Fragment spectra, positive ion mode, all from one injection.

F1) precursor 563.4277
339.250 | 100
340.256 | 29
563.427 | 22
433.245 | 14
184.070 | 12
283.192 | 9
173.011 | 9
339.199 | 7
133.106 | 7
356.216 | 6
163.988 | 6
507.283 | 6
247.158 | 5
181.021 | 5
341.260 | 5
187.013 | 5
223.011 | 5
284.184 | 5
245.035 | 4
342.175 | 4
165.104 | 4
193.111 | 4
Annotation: C32H60NaO6+; most likely C32H60O6 as [M+Na]+. No structure assigned. A better scan would help confirm this. (p = 0.72). RT 8.5 min.

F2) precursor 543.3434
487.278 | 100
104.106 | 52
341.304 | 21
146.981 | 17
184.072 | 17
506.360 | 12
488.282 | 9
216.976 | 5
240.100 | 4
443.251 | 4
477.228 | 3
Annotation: Neutral losses: C4H8 to 487.278. Fragments with one fitting formula: 104.106 C5H14NO+. Possible markers: 104.106 (choline). RT 7.2 min.

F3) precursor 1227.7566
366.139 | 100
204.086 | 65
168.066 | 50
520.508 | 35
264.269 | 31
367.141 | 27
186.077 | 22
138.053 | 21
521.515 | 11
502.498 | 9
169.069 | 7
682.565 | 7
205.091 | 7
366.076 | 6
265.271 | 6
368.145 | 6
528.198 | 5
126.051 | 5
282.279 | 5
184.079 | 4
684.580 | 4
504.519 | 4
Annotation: Tentatively CCCCCCCCCCCCCC=CC(O)C(COC1OC(CO)C(OC2OC(CO)C(OC3OC(CO)C(O)C(O)C3NC(C)=O)C(OC3OC(CO)C(O)C(O)C3O)C2O)C(O)C1O)NC(=O)CCCCCCCCCCCCCCC or a related isomer (C60H110N2O23, [M+H]+). RT 8.9 min.

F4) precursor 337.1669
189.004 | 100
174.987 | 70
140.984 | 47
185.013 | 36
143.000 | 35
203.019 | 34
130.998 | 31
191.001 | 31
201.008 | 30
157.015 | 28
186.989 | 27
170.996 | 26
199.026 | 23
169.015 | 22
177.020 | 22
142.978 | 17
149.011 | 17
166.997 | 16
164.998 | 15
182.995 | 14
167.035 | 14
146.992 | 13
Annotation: Reads as metal adduct ion. (p = 0.71). RT 7.9 min.

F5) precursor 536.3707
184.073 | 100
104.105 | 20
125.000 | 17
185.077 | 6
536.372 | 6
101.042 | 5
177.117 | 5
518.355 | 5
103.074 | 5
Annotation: C27H55NO7P+; most likely C27H54NO7P as [M+H]+. No structure assigned. Class: Glycerophospholipids. A better scan would help confirm this. (p = 0.83). RT 7.1 min.
Peak formulas, by exact mass: 103.074: C5H11O2+; 184.073: C5H15NO4P+; 536.372: C27H55NO7P+ (precursor)

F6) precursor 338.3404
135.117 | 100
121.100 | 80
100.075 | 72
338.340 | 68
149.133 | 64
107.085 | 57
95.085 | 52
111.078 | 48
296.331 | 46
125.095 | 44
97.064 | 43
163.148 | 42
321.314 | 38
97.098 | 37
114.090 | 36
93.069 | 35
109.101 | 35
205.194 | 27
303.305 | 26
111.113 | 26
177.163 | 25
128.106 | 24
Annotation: The ion is C22H44NO+. (p = 1.00). RT 9.1 min.
Peak formulas, by exact mass: 93.069: C7H9+; 95.085: C7H11+; 97.064: C6H9O+; 100.075: C5H10NO+; 107.085: C8H11+; 109.101: C8H13+; 114.090: C6H12NO+; 121.100: C9H13+; 125.095: C8H13O+; 128.106: C7H14NO+; 163.148: C12H19+ (C10H25NO lost); 177.163: C13H21+ (C9H23NO lost); 296.331: C20H42N+ (C2H2O lost); 303.305: C22H39+ (H2O + NH3 lost); 321.314: C22H41O+ (NH3 lost); 338.340: C22H44NO+ (precursor)

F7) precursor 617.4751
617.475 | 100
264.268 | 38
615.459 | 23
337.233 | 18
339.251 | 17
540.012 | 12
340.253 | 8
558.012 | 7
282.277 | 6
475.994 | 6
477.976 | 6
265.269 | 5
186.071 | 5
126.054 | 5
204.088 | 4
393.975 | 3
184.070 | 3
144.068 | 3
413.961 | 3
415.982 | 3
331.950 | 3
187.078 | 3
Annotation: Tentative composition C36H66NaO6+. A better scan would help confirm this. RT 8.8 min.

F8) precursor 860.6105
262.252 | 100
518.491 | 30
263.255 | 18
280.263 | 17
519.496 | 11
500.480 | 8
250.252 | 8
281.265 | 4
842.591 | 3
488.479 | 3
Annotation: Tentatively the lipid Hex2Cer 34:2;O2 (C46H85NO13, [M+H]+). (p = 0.76). RT 8.9 min.
Peak formulas, by exact mass: 250.252: C17H32N+; 262.252: C18H32N+; 280.263: C18H34NO+; 500.480: C34H62NO+; 518.491: C34H64NO2+

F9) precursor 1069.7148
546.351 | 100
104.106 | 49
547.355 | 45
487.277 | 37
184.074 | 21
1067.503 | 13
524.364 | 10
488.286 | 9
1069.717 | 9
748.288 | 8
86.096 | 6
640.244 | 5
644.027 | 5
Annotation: The ion is C52H108N2NaO14P2+. Some main peaks are unassigned, so the spectrum may be mixed. RT 7.3 min.

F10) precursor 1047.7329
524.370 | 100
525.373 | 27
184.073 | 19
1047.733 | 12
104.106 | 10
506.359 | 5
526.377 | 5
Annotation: The ion is C52H109N2O14P2+. Some main peaks are unassigned, so the spectrum may be mixed. RT 7.3 min.

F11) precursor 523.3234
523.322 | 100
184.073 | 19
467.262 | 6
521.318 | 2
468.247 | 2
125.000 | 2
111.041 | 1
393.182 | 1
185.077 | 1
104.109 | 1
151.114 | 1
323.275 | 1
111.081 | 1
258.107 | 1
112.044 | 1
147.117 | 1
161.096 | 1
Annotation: Tentative formulas, best first: C27H48NaO8+ (64% of fragment height). RT 8.3 min.

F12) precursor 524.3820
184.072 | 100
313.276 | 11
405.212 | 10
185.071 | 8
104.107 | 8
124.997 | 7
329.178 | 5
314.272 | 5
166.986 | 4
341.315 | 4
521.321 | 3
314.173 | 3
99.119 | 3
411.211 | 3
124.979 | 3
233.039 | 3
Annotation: Tentative composition C25H55N3O6P+. Class: Sphingolipids. (p = 0.59). RT 7.8 min.
Peak formulas, by exact mass: 104.107: C5H14NO+; 184.072: C5H15NO4P+

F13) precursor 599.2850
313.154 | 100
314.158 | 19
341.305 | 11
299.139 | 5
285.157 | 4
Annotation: Tentatively C=CC1=C(C)C(=Cc2[nH]c(Cc3[nH]c(C=C4NC(=O)C(C=C)=C4C)c(C)c3CCC(=O)OC)c(CCC(=O)O)c2C)NC1=O or a related isomer (C34H38N4O6, [M+H]+). Class: Tetrapyrroles and derivatives. (p = 0.51). RT 6.9 min.
Peak formulas, by exact mass: 299.139: C17H19N2O3+; 313.154: C18H21N2O3+
Candidates for C34H38N4O6 [M+H]+, with the chance of each: 0.21 C=CC1=C(C)C(=Cc2[nH]c(Cc3[nH]c(C=C4NC(=O)C(C)=C4C=C)c(C)c3CCC(=O)O)c(CCC(=O)OC)c2C)NC1=O; 0.07 C=CC1=C(C)C(=Cc2[nH]c(Cc3[nH]c(C=C4NC(=O)C(C)=C4C=C)c(C)c3CCC(=O)OC)c(CCC(=O)O)c2C)NC1=O; 0.07 C=CC1=C(C)C(=O)NC1=Cc1[nH]c(Cc2[nH]c(C=C3NC(=O)C(C)=C3C=C)c(C)c2CCC(=O)OC)c(CCC(=O)O)c1C; 0.06 COc1cc(-c2ccc(N(C)CCN(C)c3ccc(-c4cc(OC)c(C(C)=O)c(OC)c4)nc3)cn2)cc(OC)c1C(C)=O; 0.04 C=CC1=C(C)C(=Cc2[nH]c(Cc3[nH]c(C=C4NC(=O)C(C=C)=C4C)c(C)c3CCC(=O)OC)c(CCC(=O)O)c2C)NC1=O; 0.55 none of these

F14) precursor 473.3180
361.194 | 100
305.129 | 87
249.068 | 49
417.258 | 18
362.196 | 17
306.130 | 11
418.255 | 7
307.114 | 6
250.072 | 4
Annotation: Tentative formulas, best first: C28H45N2O2S+ (63% of fragment height). RT 9.0 min.

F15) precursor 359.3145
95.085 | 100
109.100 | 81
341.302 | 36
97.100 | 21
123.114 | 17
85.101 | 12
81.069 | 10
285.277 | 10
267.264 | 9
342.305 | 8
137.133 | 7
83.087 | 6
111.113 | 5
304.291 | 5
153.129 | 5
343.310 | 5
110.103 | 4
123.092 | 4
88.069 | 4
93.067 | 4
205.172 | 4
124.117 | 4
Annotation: Likely the lipid MG 18:0 (C21H42O4, [M+H]+). A better scan would help confirm this. (p = 0.73). RT 8.4 min.
Peak formulas, by exact mass: 81.069: C6H9+; 85.101: C6H13+; 95.085: C7H11+; 109.100: C8H13+; 285.277: C18H37O2+ (C3H6O2 lost)

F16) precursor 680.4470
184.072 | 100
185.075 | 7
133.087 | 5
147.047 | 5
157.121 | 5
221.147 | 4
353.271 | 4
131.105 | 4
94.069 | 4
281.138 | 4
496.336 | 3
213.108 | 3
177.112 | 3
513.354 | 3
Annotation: Tentative composition C34H67NO10P+. Class: Glycerophospholipids. (p = 0.78). RT 8.0 min.
Peak formulas, by exact mass: 157.121: C9H17O2+; 184.072: C5H15NO4P+

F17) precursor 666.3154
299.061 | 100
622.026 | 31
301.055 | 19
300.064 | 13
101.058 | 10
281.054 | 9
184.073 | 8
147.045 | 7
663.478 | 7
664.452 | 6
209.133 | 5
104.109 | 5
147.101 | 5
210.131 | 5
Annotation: Reads as siloxane background ion. (p = 0.95). RT 7.4 min.

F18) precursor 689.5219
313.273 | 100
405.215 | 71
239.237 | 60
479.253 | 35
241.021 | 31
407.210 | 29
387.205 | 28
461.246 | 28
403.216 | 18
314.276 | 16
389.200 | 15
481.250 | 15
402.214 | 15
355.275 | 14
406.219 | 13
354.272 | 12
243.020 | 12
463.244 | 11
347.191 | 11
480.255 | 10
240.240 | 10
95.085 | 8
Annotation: Tentative composition C37H74N2O7P+. A better scan would help confirm this. (p = 0.71). RT 7.8 min.
Peak formulas, by exact mass: 95.085: C7H11+; 239.237: C16H31O+; 241.021: C5H10N2O7P+; 313.273: C19H37O3+; 402.214: C20H35O6P+•; 405.215: C18H34N2O6P+

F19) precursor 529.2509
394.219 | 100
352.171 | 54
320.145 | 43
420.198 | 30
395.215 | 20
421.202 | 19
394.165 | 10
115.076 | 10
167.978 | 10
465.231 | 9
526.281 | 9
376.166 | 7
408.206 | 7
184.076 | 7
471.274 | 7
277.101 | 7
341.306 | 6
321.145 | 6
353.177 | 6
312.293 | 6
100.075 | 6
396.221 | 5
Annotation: C32H34FN2O4+; most likely C32H33FN2O4 as [M+H]+. No structure assigned. RT 7.0 min.

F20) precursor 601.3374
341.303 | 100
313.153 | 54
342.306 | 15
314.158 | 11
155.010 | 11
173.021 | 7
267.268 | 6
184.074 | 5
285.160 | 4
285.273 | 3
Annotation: Tentatively the lipid LPI 18:0 (C27H53O12P, [M+H]+). A better scan would help confirm this. (p = 0.60). RT 6.9 min.
Peak formulas, by exact mass: 155.010: C3H8O5P+; 173.021: C3H10O6P+; 267.268: C18H35O+; 285.160: C15H26O3P+; 341.303: C21H41O3+

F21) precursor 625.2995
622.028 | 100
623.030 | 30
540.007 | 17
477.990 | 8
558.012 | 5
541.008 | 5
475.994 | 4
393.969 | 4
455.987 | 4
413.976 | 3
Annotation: Tentative composition C34H42N4NaO6+. Another ion of the same compound would help confirm this. Some main peaks are unassigned, so the spectrum may be mixed. RT 6.8 min.

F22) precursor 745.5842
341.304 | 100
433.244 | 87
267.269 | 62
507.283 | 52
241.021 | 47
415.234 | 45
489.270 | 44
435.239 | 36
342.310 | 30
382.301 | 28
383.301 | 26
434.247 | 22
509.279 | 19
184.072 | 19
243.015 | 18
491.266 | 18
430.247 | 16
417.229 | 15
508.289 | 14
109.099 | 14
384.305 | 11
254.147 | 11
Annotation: The ion is C41H82N2O7P+. A better scan would help confirm this. RT 8.5 min.

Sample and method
Sample origin: Homo sapiens
Acquired on: maXis
Material: plasma
Study: S aureus infection biomarkers
Keywords: GNPS, Metabolomics, plasma, human
